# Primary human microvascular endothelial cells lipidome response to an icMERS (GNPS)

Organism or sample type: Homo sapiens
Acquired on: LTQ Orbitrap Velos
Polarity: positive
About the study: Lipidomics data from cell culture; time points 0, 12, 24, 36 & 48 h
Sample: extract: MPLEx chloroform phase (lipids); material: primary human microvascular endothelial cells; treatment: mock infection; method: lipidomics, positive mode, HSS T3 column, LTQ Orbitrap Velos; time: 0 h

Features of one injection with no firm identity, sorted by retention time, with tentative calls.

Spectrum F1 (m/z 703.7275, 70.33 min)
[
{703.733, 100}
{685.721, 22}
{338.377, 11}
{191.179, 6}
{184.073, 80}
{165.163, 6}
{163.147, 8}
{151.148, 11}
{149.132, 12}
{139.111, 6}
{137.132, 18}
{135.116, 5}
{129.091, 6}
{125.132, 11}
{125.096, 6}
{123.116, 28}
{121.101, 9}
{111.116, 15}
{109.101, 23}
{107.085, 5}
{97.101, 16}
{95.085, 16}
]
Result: Small ions: 165.163 C12H21+, 163.147 C12H19+, 151.148 C11H19+, 149.132 C11H17+, 139.111 C9H15O+, 137.132 C10H17+, 135.116 C10H15+, 129.091 C7H13O2+, 125.132 C9H17+, 125.096 C8H13O+, 123.116 C9H15+, 121.101 C9H13+, 111.116 C8H15+, 109.101 C8H13+, 107.085 C8H11+, 97.101 C7H13+, 95.085 C7H11+. No formula scored well. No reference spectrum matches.

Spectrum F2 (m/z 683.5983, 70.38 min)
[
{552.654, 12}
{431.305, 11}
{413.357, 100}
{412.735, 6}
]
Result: Ion formula probably C42H83O4S+. This scan alone may not settle the call. Some main peaks are unassigned, so the spectrum may be mixed.

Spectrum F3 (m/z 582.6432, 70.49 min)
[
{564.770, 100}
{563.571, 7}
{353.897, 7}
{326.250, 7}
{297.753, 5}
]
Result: Reads as inorganic or metal-containing ion.

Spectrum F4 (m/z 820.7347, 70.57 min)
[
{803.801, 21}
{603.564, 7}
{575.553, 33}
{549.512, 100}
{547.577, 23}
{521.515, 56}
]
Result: Composition C51H98NO6+; not identified further. Class: Glycerolipids. This scan alone may not settle the call.

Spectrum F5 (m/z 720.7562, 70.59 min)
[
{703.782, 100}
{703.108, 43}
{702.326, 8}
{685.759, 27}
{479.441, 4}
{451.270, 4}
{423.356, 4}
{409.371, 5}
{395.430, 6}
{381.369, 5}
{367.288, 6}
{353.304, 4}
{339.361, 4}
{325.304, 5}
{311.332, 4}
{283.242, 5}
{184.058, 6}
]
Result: Ion formula probably C48H98NO2+. This scan alone may not settle the call. Some main peaks are unassigned, so the spectrum may be mixed.

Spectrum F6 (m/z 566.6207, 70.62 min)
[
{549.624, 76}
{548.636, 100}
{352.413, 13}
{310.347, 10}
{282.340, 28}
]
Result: Ion formula probably C38H80NO+.

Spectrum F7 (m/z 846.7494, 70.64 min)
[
{829.780, 32}
{603.595, 5}
{601.570, 9}
{575.539, 100} (C38H71O3+)
{573.636, 8}
{549.510, 13}
{547.520, 60}
]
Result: Ion formula probably C53H100NO6+.

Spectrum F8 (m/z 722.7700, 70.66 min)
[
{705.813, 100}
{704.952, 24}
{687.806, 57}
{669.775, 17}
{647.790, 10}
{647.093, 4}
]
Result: Ion formula probably C48H100NO2+. This scan alone may not settle the call. Some main peaks are unassigned, so the spectrum may be mixed.

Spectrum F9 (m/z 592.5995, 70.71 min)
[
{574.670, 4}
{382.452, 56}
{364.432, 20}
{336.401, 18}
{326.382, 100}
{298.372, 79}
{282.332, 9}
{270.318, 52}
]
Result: Ion formula probably C39H78NO2+. This scan alone may not settle the call.

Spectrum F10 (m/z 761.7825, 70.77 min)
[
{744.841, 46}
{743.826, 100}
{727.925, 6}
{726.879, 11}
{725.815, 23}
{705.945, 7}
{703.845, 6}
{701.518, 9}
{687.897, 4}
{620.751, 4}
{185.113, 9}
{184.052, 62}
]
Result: Ion formula probably C50H101N2O2+. Another ion of the same compound would help confirm this.

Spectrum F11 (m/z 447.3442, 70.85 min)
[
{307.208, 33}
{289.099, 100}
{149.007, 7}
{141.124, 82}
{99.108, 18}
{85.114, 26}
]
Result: Ion formula probably C28H47O4+. This scan alone may not settle the call. Some main peaks are unassigned, so the spectrum may be mixed.

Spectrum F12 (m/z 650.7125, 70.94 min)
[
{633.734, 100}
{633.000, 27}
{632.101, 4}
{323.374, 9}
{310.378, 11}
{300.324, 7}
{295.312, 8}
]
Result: Ion formula probably C44H92NO+. This scan alone may not settle the call.

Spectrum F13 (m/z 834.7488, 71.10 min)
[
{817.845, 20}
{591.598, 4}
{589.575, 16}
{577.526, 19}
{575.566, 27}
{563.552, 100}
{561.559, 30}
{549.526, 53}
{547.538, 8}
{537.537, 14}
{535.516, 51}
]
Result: Composition C52H100NO6+; not identified further. This scan alone may not settle the call.

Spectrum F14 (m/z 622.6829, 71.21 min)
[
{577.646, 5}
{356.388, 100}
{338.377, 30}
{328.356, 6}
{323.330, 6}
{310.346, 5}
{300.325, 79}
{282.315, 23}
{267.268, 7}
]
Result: Ranked ion formulas (unconfirmed): C42H88NO+ (89% of fragment height). If C42H88NO+: fragment formulas: 356.388 C23H50NO+, 338.377 C23H48N+, 328.356 C21H46NO+, 323.330 C22H43O+, 310.346 C21H44N+, 300.325 C19H42NO+, 282.315 C19H40N+, 267.268 C18H35O+. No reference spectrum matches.

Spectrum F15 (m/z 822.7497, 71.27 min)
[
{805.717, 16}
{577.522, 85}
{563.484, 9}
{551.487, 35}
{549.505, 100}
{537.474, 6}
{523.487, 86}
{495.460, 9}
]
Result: Ion formula probably C51H100NO6+. This scan alone may not settle the call.

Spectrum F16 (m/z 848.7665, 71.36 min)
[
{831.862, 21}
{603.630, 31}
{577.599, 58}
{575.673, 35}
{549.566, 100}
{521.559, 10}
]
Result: Ion formula probably C53H102NO6+.

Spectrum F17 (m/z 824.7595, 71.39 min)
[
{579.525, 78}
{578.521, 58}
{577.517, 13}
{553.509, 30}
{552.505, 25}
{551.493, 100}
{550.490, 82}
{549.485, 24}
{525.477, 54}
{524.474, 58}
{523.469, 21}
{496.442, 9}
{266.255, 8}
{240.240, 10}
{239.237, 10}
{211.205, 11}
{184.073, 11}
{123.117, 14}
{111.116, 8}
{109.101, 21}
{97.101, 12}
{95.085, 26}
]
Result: Ion formula probably C51H100NO6+. The selected precursor is its M+2 isotope peak.

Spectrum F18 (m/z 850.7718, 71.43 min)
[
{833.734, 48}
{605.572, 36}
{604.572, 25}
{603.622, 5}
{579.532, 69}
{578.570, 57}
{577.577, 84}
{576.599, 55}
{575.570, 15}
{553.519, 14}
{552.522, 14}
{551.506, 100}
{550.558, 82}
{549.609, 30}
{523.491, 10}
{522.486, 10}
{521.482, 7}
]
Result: Ion formula probably C53H102NO6+. The selected precursor is its M+2 isotope peak.

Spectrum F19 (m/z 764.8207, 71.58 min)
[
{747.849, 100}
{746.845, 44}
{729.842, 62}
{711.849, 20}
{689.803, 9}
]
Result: Ion formula probably C51H106NO2+. This scan alone may not settle the call. Some main peaks are unassigned, so the spectrum may be mixed.

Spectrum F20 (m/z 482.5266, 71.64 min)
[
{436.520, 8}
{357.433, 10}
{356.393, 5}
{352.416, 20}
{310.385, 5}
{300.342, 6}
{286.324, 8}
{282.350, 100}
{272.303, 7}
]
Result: Composition C32H68NO+; not identified further. This scan alone may not settle the call. Some main peaks are unassigned, so the spectrum may be mixed.

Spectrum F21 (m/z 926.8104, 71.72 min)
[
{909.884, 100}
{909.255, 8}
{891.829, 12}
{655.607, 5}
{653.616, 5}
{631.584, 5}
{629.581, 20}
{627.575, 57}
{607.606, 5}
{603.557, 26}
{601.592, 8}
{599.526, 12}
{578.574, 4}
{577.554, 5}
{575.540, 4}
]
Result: Ion formula probably C59H108NO6+.

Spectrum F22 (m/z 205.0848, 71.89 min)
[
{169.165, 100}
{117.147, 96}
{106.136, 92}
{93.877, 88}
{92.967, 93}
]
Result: Ion formula probably C12H13O3+.
